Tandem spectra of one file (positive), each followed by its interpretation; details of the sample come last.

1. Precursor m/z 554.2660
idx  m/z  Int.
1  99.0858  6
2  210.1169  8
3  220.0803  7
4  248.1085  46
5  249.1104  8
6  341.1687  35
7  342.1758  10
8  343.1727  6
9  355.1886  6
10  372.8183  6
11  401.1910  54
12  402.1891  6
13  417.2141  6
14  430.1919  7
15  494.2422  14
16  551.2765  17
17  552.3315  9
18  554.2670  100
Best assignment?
Losses from the precursor: C2H4O2 to 494.2422. No confident formula. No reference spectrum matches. Retention 298 s.

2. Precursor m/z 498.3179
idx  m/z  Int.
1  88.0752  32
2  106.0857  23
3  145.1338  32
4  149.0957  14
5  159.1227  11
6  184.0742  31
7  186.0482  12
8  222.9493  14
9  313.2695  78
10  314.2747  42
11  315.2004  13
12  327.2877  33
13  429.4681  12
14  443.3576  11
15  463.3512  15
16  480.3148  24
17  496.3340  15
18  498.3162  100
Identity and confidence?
Fragments with one fitting formula: 149.0957 C10H13O+, 145.1338 C7H17N2O+, 106.0857 C4H12NO2+, 88.0752 C4H10NO+. No confident formula. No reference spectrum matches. Retention 352 s.

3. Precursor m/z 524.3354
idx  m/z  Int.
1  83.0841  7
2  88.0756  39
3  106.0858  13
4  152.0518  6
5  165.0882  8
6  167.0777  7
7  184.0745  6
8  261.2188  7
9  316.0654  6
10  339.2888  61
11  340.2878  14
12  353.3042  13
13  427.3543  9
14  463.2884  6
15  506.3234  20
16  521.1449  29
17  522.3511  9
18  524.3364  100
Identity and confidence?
Losses from the precursor: H2O to 506.3234. Fragments with one fitting formula: 106.0858 C4H12NO2+, 88.0756 C4H10NO+. No confident formula. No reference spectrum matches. Retention 360 s.

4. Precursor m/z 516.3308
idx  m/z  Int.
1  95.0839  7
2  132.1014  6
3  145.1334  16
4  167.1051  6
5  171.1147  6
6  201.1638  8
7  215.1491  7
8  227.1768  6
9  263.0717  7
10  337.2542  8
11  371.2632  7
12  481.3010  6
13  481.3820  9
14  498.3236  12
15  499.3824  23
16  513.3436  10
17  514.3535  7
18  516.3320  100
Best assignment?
Fragments with one fitting formula: 145.1334 C7H17N2O+, 132.1014 C6H14NO2+. No confident formula. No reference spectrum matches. Retention 305 s.

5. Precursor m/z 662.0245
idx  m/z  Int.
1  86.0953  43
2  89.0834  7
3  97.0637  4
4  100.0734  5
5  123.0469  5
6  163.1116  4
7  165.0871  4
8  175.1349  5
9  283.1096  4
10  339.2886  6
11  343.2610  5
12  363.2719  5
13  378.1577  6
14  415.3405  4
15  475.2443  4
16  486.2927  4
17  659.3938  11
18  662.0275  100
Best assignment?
Fragments with one fitting formula: 163.1116 C11H15O+. No confident formula. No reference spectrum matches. Retention 362 s.

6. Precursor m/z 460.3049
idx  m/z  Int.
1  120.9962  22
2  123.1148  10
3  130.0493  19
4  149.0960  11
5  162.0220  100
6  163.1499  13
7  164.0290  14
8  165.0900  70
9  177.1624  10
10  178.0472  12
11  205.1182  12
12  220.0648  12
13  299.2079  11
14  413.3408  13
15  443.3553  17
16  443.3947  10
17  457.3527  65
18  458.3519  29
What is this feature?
Tentative composition C27H42NO5+. Some main peaks are unassigned, so the spectrum may be mixed. Retention 438 s.

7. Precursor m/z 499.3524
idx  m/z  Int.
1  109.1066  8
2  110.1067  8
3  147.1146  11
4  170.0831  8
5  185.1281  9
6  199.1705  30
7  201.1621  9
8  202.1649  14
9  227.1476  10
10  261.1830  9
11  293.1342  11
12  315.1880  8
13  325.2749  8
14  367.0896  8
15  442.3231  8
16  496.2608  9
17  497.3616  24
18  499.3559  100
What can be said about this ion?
No confident formula. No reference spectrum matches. Retention 343 s.

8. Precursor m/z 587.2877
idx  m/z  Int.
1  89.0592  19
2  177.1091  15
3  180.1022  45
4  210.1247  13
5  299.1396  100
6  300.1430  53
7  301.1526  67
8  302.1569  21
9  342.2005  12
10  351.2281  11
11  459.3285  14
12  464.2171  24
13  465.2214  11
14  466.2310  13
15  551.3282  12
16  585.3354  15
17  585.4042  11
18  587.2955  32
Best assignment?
Ion C33H39N4O6+, likely [M+H]+ of C33H38N4O6; structure open. Class: Tetrapyrroles and derivatives. A better scan would help confirm this. Estimated probability 0.82. Retention 371 s.
Annotated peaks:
- 180.1022 C10H14NO2+
- 210.1247 C12H18O3+•
- 299.1396 C20H17N3+•
- 300.1430 C14H22NO6+
- 301.1526 C17H21N2O3+
- 342.2005 C16H28N3O5+
- 351.2281 C19H31N2O4+
- 464.2171 C26H30N3O5+ loss of C7H9NO
- 466.2310 C26H32N3O5+ loss of C7H7NO
Candidates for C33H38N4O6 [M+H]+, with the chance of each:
- C=CC1=C(C)C(=Cc2[nH]c(Cc3[nH]c(CC4NC(=O)C(C)=C4C=C)c(C)c3CCC(=O)O)c(CCC(=O)O)c2C)NC1=O 0.30
- other 0.70

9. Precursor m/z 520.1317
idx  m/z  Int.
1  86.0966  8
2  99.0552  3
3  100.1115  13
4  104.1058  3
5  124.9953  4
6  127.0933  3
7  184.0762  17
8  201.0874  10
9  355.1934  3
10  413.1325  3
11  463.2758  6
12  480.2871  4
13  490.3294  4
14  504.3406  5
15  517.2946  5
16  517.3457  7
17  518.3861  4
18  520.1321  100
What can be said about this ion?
Fragments with one fitting formula: 100.1115 C6H14N+, 99.0552 C4H7N2O+, 86.0966 C5H12N+. No confident formula. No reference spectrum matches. Retention 365 s.

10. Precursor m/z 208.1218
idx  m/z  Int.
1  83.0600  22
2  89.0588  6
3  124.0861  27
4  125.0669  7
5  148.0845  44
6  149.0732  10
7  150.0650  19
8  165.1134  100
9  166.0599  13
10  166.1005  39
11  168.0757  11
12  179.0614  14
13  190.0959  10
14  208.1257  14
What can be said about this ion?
No confident formula. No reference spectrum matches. Retention 565 s.

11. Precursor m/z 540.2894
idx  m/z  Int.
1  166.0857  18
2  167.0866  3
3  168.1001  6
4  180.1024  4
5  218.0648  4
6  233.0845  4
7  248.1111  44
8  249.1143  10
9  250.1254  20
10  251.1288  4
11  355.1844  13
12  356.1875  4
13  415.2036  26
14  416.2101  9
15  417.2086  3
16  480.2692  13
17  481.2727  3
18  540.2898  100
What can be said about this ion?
No confident formula. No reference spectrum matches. Retention 310 s.

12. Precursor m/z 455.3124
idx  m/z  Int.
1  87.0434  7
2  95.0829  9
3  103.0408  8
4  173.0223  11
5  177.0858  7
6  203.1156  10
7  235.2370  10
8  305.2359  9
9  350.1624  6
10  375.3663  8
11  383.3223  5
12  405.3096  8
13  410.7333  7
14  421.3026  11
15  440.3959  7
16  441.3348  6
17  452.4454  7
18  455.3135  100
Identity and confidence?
Tentative composition C27H44NaO4+. A better scan would help confirm this. Retention 457 s.

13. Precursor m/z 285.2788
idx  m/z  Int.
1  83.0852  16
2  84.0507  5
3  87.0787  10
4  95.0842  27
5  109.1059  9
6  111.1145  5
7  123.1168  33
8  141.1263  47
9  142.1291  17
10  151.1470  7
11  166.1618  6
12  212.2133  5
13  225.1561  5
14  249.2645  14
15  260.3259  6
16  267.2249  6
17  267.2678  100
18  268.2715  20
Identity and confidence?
Ion C18H37O2+, likely [M+H]+ of C18H36O2; structure open. Estimated probability 0.84. Retention 417 s.
Annotated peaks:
- 83.0852 C6H11+
- 123.1168 C9H15+ loss of C9H22O2
- 141.1263 C9H17O+ loss of C9H20O
- 151.1470 C11H19+ loss of C7H18O2
- 267.2678 C18H35O+ loss of H2O

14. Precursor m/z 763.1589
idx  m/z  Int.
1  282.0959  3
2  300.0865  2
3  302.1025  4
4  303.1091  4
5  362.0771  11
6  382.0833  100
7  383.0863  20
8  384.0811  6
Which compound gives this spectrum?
Likely celecoxib, Cc1ccc(-c2cc(C(F)(F)F)nn2-c2ccc(S(N)(=O)=O)cc2)cc1 or a close isomer (C17H14F3N3O2S, [2M+H]+). Another ion of the same compound would help confirm this. Estimated probability 0.75. Retention 333 s.

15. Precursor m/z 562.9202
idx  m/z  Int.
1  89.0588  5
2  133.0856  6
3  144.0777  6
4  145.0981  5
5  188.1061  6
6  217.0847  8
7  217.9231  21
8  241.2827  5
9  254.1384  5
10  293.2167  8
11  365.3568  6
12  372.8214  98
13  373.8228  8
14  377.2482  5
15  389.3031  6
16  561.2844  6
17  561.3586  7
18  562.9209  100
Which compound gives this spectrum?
Fragments with one fitting formula: 133.0856 C6H13O3+, 89.0588 C4H9O2+. No confident formula. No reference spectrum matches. Retention 369 s.

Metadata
Sample origin: Homo sapiens
Instrument: maXis impact HD
Material: stool (fecal swab)
Method: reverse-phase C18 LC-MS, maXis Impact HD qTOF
Extract: 90% ethanol-water
Data set: American Gut Phase 1 - Metabolomics
